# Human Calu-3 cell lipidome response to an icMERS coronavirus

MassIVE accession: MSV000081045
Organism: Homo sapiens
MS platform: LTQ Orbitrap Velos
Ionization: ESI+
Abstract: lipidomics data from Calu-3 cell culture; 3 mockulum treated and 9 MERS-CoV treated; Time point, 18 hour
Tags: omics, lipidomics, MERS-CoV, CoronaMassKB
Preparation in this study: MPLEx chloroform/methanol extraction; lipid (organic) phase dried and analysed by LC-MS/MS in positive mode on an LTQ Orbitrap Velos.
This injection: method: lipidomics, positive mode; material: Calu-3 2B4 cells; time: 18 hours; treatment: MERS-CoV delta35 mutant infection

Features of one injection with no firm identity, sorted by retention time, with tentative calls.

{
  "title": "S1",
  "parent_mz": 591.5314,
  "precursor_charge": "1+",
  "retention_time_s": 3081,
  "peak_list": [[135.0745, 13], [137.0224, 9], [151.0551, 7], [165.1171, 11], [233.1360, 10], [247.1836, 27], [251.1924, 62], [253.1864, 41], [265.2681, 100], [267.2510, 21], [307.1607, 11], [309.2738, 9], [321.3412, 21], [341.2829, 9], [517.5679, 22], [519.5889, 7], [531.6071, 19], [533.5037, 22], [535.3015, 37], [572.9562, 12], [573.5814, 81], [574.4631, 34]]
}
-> The ion is C38H71O4+. This scan alone may not settle the call.

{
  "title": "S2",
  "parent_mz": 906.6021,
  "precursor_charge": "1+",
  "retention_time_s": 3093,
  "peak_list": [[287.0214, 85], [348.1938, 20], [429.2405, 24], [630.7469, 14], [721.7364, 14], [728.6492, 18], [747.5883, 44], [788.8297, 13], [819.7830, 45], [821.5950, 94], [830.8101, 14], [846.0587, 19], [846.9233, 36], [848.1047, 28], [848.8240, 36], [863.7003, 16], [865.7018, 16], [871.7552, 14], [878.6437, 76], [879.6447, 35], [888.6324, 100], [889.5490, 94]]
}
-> Tentative composition C47H89NO13P+. This scan alone may not settle the call.

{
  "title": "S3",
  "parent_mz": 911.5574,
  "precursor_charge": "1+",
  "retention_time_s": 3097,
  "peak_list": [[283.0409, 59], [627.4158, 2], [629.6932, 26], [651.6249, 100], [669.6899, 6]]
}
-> Tentative composition C47H85NaO13P+. This scan alone may not settle the call.
